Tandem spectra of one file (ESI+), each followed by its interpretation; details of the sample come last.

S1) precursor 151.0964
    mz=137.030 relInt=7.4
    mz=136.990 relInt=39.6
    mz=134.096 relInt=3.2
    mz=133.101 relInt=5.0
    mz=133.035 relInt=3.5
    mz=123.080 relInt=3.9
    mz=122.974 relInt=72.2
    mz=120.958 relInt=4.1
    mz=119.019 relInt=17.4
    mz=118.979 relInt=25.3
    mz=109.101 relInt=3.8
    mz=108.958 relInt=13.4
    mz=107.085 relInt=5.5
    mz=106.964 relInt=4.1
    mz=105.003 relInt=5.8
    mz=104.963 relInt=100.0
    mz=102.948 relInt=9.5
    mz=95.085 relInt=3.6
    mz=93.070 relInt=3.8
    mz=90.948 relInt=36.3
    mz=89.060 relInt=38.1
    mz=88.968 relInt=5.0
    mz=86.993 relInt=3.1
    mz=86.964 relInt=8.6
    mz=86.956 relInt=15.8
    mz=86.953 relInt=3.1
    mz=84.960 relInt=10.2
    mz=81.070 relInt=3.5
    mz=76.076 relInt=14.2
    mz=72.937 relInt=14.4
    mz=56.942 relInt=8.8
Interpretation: Ion C6H15O4+, likely [M+H]+ of C6H14O4; structure open. Some main peaks are unassigned, so the spectrum may be mixed. Observed at 9.7 min.

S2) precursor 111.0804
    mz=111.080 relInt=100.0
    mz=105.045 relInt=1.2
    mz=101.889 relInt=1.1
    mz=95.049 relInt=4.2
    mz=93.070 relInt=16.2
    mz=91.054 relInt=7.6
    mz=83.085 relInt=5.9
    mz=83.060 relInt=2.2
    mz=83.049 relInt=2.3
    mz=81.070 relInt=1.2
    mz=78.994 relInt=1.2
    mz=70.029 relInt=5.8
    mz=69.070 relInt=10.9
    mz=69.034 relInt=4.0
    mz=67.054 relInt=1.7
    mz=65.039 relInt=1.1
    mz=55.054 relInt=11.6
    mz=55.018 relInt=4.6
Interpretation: Ion C7H11O+, likely [M+H]+ of C7H10O; structure open. Observed at 9.7 min.
Annotated peaks: 55.018: C3H3O+ loss of C4H8; 55.054: C4H7+ loss of C3H4O; 65.039: C5H5+ loss of C2H6O; 67.054: C5H7+ loss of C2H4O; 69.034: C4H5O+ loss of C3H6; 69.070: C5H9+ loss of C2H2O; 81.070: C6H9+ loss of CH2O; 83.049: C5H7O+ loss of C2H4; 83.085: C6H11+ loss of CO; 93.070: C7H9+ loss of H2O; 95.049: C6H7O+ loss of CH4; 111.080: C7H11O+ (precursor)

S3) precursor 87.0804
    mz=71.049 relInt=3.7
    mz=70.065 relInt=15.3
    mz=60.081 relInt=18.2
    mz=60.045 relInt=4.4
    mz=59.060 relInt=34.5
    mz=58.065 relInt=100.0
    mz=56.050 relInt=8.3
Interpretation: Small ions: 58.065 C3H8N+, 56.050 C3H6N+. No formula scored well. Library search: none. Observed at 9.7 min.

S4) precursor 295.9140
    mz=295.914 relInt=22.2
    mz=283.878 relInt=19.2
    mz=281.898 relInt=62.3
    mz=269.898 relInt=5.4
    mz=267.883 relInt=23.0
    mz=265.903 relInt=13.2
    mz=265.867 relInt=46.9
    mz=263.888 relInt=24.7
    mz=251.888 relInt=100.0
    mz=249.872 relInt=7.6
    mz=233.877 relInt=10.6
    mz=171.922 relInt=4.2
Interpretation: Reads as inorganic or metal-containing ion. Observed at 9.7 min.

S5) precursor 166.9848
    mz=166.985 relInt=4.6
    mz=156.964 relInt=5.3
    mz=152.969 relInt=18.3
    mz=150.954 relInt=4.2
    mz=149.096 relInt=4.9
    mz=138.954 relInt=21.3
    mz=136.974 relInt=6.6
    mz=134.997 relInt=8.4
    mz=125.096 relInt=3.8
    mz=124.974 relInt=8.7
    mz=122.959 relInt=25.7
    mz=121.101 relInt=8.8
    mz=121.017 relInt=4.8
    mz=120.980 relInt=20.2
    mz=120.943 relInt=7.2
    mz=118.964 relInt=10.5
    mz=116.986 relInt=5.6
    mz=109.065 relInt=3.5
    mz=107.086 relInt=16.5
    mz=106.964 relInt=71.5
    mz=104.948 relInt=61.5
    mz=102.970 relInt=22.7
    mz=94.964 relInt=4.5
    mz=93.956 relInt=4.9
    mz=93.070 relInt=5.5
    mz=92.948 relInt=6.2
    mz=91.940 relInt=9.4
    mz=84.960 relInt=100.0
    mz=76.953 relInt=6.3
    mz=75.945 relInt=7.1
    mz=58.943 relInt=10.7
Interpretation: Reads as inorganic or metal-containing ion. Observed at 9.7 min.

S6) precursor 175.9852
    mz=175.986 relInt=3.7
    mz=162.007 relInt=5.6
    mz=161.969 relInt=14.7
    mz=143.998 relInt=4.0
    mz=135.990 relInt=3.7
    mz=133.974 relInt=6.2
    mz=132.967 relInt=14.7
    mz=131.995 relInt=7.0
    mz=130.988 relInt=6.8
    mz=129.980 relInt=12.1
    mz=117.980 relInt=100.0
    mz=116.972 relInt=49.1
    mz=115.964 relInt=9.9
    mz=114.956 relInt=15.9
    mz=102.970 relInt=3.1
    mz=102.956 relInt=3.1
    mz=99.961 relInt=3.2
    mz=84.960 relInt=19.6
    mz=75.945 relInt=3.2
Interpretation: Reads as inorganic or metal-containing ion. Observed at 9.7 min.

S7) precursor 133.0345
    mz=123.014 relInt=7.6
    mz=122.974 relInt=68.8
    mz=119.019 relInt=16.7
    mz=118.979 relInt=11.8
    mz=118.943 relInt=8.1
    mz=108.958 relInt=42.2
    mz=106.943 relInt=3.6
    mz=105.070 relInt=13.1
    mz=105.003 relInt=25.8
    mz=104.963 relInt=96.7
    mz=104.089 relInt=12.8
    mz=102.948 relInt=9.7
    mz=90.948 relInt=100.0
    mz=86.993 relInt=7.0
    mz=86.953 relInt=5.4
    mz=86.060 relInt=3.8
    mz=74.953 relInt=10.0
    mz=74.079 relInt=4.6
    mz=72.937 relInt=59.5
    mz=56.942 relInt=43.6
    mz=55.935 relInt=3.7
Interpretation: Probably not a sample metabolite as such: magnesium adduct ion, MgC3H9O4+. A better scan would help confirm this. Observed at 9.7 min.

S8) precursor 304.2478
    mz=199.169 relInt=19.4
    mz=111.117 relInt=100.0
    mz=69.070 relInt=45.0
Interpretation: Tentatively 2,2,4-Trimethyl-1,3-pentadienol diisobutyrate, CC(C)C(=O)OCC(C)(C)C(OC(=O)C(C)C)C(C)C (C16H30O4, [M+NH4]+). Class: Carboxylic acids and derivatives. Observed at 9.7 min.
Possible structures for C16H30O4 [M+NH4]+ (probability): 2,2,4-Trimethyl-1,3-pentadienol diisobutyrate, CC(C)C(=O)OCC(C)(C)C(OC(=O)C(C)C)C(C)C (0.54); (3-butanoyloxy-2,2,4-trimethylpentyl) butanoate, CCCC(=O)OCC(C)(C)C(OC(=O)CCC)C(C)C (0.04); not listed (0.42)
Annotated peaks: 69.070: C5H9+; 111.117: C8H15+; 199.169: C12H23O2+

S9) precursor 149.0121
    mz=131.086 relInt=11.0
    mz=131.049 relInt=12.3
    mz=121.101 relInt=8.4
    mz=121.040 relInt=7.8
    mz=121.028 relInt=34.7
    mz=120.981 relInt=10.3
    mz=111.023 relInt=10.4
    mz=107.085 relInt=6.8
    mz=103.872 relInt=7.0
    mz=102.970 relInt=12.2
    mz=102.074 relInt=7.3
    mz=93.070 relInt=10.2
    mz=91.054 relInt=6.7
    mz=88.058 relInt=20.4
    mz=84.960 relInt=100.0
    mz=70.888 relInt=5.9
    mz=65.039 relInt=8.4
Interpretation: Reads as inorganic or metal-containing ion. A better scan would help confirm this. Observed at 9.7 min.

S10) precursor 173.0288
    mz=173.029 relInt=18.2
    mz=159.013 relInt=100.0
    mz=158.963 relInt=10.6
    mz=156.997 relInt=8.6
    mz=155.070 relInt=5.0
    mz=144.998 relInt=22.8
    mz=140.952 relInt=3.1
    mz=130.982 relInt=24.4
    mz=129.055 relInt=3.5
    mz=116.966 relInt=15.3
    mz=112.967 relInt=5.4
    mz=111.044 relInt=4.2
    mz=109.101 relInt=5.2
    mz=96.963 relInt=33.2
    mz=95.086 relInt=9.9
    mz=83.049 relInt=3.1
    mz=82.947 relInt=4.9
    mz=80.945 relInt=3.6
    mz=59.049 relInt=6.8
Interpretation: Probably not a sample metabolite as such: magnesium adduct ion, MgC4H6N4ONa+. A better scan would help confirm this. Observed at 9.8 min.

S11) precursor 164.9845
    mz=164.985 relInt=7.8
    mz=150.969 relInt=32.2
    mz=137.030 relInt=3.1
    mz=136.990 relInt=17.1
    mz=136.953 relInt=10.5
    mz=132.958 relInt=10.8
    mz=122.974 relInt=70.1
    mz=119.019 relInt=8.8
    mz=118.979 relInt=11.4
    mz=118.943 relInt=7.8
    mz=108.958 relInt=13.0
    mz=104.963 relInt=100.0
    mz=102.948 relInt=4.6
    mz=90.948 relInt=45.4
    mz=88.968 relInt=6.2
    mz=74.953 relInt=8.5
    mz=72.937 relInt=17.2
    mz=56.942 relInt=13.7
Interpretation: Reads as inorganic or metal-containing ion. Observed at 9.8 min.

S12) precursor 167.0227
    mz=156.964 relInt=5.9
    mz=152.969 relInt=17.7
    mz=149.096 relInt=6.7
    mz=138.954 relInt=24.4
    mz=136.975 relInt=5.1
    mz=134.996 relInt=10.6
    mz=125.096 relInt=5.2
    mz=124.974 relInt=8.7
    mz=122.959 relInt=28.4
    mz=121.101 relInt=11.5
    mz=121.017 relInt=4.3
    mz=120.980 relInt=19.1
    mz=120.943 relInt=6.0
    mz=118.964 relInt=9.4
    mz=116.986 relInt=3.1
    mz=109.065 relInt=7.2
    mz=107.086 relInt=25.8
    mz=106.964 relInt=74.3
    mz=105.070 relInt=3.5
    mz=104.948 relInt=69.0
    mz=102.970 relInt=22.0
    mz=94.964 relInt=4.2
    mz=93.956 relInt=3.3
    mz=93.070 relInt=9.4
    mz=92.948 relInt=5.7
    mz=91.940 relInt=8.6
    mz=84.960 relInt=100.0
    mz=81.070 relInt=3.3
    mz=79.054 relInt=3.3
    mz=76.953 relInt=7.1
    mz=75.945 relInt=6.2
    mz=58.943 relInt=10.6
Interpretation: Reads as inorganic or metal-containing ion. Observed at 9.8 min.

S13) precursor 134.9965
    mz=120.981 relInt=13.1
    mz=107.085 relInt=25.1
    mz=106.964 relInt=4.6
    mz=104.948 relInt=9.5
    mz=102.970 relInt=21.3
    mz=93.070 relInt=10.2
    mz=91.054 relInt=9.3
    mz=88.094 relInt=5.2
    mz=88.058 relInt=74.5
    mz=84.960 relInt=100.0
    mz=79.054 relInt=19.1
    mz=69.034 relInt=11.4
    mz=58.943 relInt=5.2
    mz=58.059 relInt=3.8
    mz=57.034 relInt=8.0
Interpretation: Reads as inorganic or metal-containing ion. A better scan would help confirm this. Observed at 9.8 min.

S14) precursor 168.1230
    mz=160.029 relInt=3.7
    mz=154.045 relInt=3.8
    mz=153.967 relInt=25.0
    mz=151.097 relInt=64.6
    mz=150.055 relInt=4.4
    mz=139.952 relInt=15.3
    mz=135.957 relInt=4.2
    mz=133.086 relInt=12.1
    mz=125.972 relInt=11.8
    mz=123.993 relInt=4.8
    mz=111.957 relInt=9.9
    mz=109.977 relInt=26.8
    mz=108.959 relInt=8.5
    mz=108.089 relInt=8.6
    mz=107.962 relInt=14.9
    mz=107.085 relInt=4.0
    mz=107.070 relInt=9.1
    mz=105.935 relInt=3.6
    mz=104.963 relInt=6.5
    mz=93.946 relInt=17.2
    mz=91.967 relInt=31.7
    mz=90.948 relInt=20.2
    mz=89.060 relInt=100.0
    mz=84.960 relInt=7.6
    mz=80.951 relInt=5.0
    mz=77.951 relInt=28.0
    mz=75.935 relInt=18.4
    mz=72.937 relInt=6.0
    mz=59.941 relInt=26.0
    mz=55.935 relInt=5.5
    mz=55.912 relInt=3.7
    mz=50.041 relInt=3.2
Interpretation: Ion C6H18NO4+, likely [M+NH4]+ of C6H14O4; structure open. Some main peaks are unassigned, so the spectrum may be mixed. Observed at 9.8 min.

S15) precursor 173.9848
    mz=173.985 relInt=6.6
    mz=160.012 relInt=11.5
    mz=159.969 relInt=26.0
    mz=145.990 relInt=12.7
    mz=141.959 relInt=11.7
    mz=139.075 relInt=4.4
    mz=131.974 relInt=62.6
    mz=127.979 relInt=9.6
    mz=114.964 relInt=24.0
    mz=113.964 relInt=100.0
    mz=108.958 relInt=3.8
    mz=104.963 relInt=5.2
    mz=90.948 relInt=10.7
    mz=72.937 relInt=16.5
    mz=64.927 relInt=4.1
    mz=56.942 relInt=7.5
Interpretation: Reads as inorganic or metal-containing ion. Observed at 9.8 min.

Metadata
Mass spectrometer: Q Exactive HF
Method: reverse phase, positive mode, data dependent acquisition, Q Exactive HF
Run type: pooled QC
Study: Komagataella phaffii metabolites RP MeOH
Tags: yeast, RP, metabolites
MassIVE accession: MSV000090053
